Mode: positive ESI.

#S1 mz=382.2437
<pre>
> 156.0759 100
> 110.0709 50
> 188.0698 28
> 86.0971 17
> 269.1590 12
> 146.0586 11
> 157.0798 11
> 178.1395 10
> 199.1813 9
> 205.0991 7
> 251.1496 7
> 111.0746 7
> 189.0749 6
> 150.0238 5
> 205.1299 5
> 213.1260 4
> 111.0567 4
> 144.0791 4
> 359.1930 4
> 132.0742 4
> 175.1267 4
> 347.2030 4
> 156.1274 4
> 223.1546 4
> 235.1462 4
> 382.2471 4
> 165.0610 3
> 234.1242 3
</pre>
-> [M+H]+ of C18H31N5O4; a weak lead is CCC(C)C(NC(=O)C(N)CC(C)C)C(=O)NC(Cc1cnc[nH]1)C(=O)O or something close to it. Likely class: Polypeptides. Confidence 0.51. tR 158 s.
Annotated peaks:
- m/z 382.2471 precursor
- m/z 269.1590 C12H21N4O3+
- m/z 251.1496 C12H19N4O2+
- m/z 213.1260 C15H17O+
- m/z 205.1299 C7H17N4O3+
- m/z 199.1813 C11H23N2O+
- m/z 188.0698 C11H10NO2+
- m/z 156.0759 C6H10N3O2+
- m/z 146.0586 C7H6N4+•
- m/z 110.0709 C5H8N3+
- m/z 86.0971 C5H12N+

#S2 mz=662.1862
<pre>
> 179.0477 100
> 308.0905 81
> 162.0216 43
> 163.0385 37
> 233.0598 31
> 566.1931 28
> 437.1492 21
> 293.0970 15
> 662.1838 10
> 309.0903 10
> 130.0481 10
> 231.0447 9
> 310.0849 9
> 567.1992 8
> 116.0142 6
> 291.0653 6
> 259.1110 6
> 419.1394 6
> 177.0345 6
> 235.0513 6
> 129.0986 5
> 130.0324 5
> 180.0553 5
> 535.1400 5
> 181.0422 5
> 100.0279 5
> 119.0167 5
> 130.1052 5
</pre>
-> C26H36N3O15S+; most likely C26H35N3O15S as [M+H]+. No structure assigned. Likely class: Carboxylic acids and derivatives. Confidence 0.85. tR 224 s.
Annotated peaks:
- m/z 662.1838 precursor
- m/z 566.1931 C23H36NO13S+
- m/z 181.0422 C8H9N2OS+
- m/z 180.0553 C11H6N3+
- m/z 163.0385 C9H7O3+
- m/z 162.0216 C5H8NO3S+
- m/z 130.0324 C5H8NOS+
- m/z 119.0167 C4H7O2S+

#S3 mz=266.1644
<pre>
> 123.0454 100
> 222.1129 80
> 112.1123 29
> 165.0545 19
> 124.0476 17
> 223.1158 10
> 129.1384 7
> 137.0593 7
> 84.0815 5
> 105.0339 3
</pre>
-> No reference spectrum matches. No confident formula. By mass alone: 129.1384 C7H17N2+, 112.1123 C7H14N+. tR 236 s.

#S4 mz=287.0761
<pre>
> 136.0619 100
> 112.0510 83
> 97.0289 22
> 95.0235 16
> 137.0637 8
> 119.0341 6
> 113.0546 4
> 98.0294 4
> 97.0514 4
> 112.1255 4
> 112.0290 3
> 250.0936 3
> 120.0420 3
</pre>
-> Best ion formula, uncertain: C11H12N4NaO4+. Another ion of the same compound would help confirm this. Confidence 0.55. tR 135 s.
Annotated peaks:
- m/z 136.0619 C7H8N2O+•
- m/z 112.0510 C4H6N3O+
- m/z 97.0289 C5H5O2+
- m/z 95.0235 C4H3N2O+

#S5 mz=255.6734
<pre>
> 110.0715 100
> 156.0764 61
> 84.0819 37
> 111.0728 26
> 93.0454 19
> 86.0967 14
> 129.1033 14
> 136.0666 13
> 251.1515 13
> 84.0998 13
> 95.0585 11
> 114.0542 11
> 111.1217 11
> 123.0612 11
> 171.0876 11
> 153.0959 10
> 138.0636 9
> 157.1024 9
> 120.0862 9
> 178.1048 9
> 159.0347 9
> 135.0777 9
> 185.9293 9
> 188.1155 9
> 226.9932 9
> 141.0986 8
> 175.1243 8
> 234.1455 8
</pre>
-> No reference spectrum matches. No confident formula. tR 130 s.

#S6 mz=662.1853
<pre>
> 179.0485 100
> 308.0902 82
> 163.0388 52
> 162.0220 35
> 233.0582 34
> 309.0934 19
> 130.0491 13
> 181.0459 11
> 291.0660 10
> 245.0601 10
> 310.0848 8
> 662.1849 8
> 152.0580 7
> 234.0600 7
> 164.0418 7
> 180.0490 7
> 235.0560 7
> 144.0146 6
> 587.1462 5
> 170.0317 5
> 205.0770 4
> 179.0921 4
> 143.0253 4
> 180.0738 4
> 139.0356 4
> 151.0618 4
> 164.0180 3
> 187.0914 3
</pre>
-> C26H36N3O15S+; most likely C26H35N3O15S as [M+H]+. No structure assigned. Likely class: Carboxylic acids and derivatives. Confidence 0.88. tR 218 s.
Annotated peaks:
- m/z 662.1849 precursor
- m/z 587.1462 C25H31O14S+
- m/z 205.0770 C14H9N2+
- m/z 181.0459 C4H9N2O6+
- m/z 179.0921 C7H15O5+
- m/z 163.0388 C9H7O3+
- m/z 162.0220 C5H8NO3S+
- m/z 144.0146 CH6NO7+
- m/z 130.0491 C5H8NO3+

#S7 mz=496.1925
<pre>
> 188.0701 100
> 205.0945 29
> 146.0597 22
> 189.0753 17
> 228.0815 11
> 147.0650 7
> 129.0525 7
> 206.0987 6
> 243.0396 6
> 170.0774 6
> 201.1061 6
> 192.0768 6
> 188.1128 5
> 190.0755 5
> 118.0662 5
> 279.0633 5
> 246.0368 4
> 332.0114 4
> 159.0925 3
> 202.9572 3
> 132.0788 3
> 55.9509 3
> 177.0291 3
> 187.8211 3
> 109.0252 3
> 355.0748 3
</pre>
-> C22H30N3O10+; most likely C22H29N3O10 as [M+H]+. No structure assigned. Likely class: Carboxylic acids and derivatives. Confidence 0.82. tR 167 s.
Annotated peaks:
- m/z 243.0396 C12H7N2O4+
- m/z 192.0768 C9H10N3O2+
- m/z 188.0701 C11H10NO2+
- m/z 170.0774 C3H12N3O5+
- m/z 146.0597 C9H8NO+

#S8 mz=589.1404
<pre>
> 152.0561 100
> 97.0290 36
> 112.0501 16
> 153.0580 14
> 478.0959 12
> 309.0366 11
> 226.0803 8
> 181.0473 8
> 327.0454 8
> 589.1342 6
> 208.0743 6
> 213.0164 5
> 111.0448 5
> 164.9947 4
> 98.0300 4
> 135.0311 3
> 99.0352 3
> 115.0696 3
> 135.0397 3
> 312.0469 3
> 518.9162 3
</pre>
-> [M+H]+ of C19H25N8O12P; a weak lead is Nc1ccn(C2OC(COP(=O)(O)OC3C(CO)OC(n4cnc5c(=O)[nH]c(N)nc54)C3O)C(O)C2O)c(=O)n1 or something close to it. Confidence 0.52. tR 123 s.
Annotated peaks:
- m/z 589.1342 precursor
- m/z 112.0501 C4H6N3O+
- m/z 111.0448 C6H7O2+
- m/z 97.0290 C5H5O2+
Structure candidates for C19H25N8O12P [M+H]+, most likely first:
- Nc1ccn(C2OC(COP(=O)(O)OC3C(CO)OC(n4cnc5c(=O)[nH]c(N)nc54)C3O)C(O)C2O)c(=O)n1 0.14
- N=c1ccn(C2OC(CO)C(O)C2OP(=O)(O)OCC2OC(n3cnc4c(O)nc(=N)[nH]c43)C(O)C2O)c(O)n1 0.12
- Nc1ccn(C2OC(CO)C(OP(=O)(O)OCC3OC(n4cnc5c(=O)[nH]c(N)nc54)C(O)C3O)C2O)c(=O)n1 0.06
- none of these 0.68

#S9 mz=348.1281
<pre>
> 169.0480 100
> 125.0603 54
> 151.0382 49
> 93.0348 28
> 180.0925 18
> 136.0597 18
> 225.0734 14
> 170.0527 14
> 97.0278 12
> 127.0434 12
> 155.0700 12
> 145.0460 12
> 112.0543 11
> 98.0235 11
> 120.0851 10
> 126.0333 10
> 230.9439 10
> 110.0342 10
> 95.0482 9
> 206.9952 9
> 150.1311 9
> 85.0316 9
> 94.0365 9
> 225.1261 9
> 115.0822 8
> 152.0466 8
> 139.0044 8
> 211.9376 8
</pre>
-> C14H22NO9+; most likely C14H18O9 as [M+NH4]+. No structure assigned. tR 199 s.

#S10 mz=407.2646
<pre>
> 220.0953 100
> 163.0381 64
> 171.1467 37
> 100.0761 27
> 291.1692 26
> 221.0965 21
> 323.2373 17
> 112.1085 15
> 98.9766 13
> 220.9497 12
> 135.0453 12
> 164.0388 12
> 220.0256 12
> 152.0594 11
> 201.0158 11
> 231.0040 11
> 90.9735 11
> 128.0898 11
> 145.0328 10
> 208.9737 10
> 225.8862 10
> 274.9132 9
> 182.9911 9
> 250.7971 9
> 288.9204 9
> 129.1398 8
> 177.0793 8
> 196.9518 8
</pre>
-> C21H35N4O4+; most likely C21H34N4O4 as [M+H]+. No structure assigned. A better scan would help confirm this. Confidence 0.91. tR 183 s.
Annotated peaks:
- m/z 291.1692 C16H23N2O3+
- m/z 163.0381 C9H7O3+
- m/z 100.0761 C5H10NO+

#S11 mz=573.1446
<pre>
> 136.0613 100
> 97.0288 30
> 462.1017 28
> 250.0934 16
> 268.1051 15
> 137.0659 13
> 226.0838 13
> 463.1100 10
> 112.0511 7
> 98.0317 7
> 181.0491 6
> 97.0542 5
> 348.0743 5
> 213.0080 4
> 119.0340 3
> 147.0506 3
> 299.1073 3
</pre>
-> [M+H]+ of C19H25N8O11P; a weak lead is Nc1ccn(C2OC(CO)C(O)C2OP(=O)(O)OCC2OC(n3cnc4c(N)ncnc43)C(O)C2O)c(=O)n1 or something close to it. Likely class: Pyrimidine nucleotides. Confidence 0.52. tR 134 s.
Annotated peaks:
- m/z 97.0288 C5H5O2+
Structure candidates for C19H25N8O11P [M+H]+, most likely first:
- Nc1ccn(C2OC(COP(=O)(O)OC3C(CO)OC(n4cnc5c(N)ncnc54)C3O)C(O)C2O)c(=O)n1 0.17
- Nc1ccn(C2OC(COP(=O)(O)OC3C(O)C(CO)OC3n3cnc4c(N)ncnc43)C(O)C2O)c(=O)n1 0.15
- Nc1ccn(C2OC(CO)C(O)C2OP(=O)(O)OCC2OC(n3cnc4c(N)ncnc43)C(O)C2O)c(=O)n1 0.13
- CpA, Nc1ccn(C2OC(CO)C(OP(=O)(O)OCC3OC(n4cnc5c(N)ncnc54)C(O)C3O)C2O)c(=O)n1 0.05
- none of these 0.50

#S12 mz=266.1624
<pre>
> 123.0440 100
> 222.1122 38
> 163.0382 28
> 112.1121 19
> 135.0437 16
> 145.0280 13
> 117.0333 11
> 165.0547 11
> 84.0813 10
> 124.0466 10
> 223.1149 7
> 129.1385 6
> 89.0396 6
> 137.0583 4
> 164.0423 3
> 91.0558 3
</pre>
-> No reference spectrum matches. No confident formula. By mass alone: 129.1385 C7H17N2+, 112.1121 C7H14N+, 89.0396 C7H5+, 84.0813 C5H10N+. tR 241 s.

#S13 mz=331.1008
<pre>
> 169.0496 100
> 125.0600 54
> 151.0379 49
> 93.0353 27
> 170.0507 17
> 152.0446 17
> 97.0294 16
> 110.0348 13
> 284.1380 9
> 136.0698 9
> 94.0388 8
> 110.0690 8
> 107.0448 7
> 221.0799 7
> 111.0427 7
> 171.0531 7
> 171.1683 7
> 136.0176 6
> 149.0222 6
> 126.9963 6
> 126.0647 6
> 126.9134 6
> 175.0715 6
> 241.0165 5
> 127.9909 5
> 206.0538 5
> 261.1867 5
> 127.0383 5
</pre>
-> C14H19O9+; most likely C14H18O9 as [M+H]+. No structure assigned. Confidence 0.81. tR 201 s.
Annotated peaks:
- m/z 221.0799 C12H13O4+
- m/z 169.0496 C8H9O4+
- m/z 151.0379 C8H7O3+
- m/z 149.0222 C8H5O3+
- m/z 127.0383 C6H7O3+
- m/z 125.0600 C7H9O2+
- m/z 97.0294 C5H5O2+

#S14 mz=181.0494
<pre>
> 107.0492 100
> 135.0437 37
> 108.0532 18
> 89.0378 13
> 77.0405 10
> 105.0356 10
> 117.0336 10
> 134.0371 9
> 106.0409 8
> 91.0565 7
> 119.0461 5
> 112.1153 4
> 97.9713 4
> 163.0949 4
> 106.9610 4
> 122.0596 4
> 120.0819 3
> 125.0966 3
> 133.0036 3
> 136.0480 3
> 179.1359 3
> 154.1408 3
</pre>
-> C9H9O4+; most likely C9H8O4 as [M+H]+. No structure assigned. Confidence 0.90. tR 236 s.
Annotated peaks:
- m/z 135.0437 C8H7O2+
- m/z 117.0336 C8H5O+
- m/z 107.0492 C7H7O+
- m/z 89.0378 C7H5+

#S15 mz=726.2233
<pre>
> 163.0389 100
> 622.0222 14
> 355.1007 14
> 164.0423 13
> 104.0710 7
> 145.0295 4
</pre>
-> C32H40NO18+; most likely C32H36O18 as [M+NH4]+. No structure assigned. Confidence 0.88. tR 223 s.
Annotated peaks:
- m/z 355.1007 C16H19O9+
- m/z 163.0389 C9H7O3+

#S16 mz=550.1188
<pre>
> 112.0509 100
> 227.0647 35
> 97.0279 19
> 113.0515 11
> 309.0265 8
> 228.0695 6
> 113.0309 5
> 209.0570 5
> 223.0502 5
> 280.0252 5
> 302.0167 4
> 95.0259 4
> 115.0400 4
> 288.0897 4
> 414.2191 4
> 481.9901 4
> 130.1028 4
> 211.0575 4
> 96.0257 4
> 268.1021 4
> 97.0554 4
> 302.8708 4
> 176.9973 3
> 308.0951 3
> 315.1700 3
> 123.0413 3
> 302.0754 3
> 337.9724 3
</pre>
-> [M+H]+ of C18H24N5O13P; a weak lead is Nc1ccn(C2OC(COP(=O)(O)OC3C(O)C(CO)OC3n3ccc(=O)[nH]c3=O)C(O)C2O)c(=O)n1 or something close to it. Likely class: Pyrimidine nucleotides. Confidence 0.51. tR 121 s.
Annotated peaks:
- m/z 309.0265 C12H10N2O6P+
- m/z 115.0400 C5H7O3+
- m/z 97.0279 C5H5O2+
Structure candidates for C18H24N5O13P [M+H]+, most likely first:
- Nc1ccn(C2OC(CO)C(OP(=O)(O)OCC3OC(n4ccc(=O)[nH]c4=O)C(O)C3O)C2O)c(=O)n1 0.30
- Nc1ccn(C2OC(COP(=O)(O)OC3C(CO)OC(n4ccc(=O)[nH]c4=O)C3O)C(O)C2O)c(=O)n1 0.29
- Nc1ccn(C2OC(COP(=O)(O)OC3C(O)C(CO)OC3n3ccc(=O)[nH]c3=O)C(O)C2O)c(=O)n1 0.05
- none of these 0.36

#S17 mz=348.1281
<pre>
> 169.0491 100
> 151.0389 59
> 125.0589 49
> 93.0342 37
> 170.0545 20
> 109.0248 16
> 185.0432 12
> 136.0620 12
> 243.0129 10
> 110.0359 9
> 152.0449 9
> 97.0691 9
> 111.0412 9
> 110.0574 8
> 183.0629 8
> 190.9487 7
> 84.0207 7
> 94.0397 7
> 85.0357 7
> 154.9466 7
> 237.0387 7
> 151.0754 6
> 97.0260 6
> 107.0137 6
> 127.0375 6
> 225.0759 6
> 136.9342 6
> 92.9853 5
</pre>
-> C14H22NO9+; most likely C14H18O9 as [M+NH4]+. No structure assigned. Confidence 0.77. tR 200 s.
Annotated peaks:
- m/z 237.0387 C11H9O6+
- m/z 225.0759 C11H13O5+
- m/z 185.0432 C8H9O5+
- m/z 169.0491 C8H9O4+
- m/z 151.0754 C9H11O2+
- m/z 151.0389 C8H7O3+
- m/z 125.0589 C7H9O2+
- m/z 93.0342 C6H5O+
Structure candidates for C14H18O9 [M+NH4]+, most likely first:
- Phloracetophenone 4'-O-glucoside, CC(=O)c1c(O)cc(OC2OC(CO)C(O)C(O)C2O)cc1O 0.04
- COc1cc(C(=O)OC2C(O)C(O)C(O)C(O)C2O)ccc1O 0.04
- Cc1c(O)cc(C(=O)OC2OC(CO)C(O)C(O)C2O)cc1O 0.03
- none of these 0.89

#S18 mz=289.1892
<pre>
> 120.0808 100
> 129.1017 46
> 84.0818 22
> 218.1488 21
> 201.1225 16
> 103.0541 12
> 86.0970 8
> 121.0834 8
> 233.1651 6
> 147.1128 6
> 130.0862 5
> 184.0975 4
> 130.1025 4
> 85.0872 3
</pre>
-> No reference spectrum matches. No confident formula. By mass alone: 120.0808 C8H10N+, 103.0541 C8H7+, 86.0970 C5H12N+, 84.0818 C5H10N+. Often a marker: 120.0808 (phenylalanine immonium), 84.0818 (lysine or pipecolate immonium); isomers are possible. tR 265 s.

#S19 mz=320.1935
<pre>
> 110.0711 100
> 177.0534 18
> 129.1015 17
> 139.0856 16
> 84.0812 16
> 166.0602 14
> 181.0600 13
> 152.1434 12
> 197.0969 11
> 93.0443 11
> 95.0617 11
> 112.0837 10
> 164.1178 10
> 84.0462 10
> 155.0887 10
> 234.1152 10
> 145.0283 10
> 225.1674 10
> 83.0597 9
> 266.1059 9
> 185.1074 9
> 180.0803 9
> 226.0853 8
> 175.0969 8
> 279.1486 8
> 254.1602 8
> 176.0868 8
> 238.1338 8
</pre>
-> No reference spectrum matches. No confident formula. By mass alone: 152.1434 C10H18N+, 93.0443 C5H5N2+, 84.0812 C5H10N+, 83.0597 C4H7N2+. Often a marker: 84.0812 (lysine or pipecolate immonium); isomers are possible. tR 215 s.

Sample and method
Sample origin: Solanum tuberosum
Mass spectrometer: maXis Impact
Study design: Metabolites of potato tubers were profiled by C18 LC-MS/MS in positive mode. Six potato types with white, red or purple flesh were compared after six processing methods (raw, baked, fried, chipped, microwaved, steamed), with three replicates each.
Sample: method: C18 reversed-phase, positive polarity, maXis Impact; flesh color: Purple; treatment: Microwaved; strain: All Blue; material: potato tuber
Dataset: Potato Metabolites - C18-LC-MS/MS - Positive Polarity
Tags: Potato metabolites
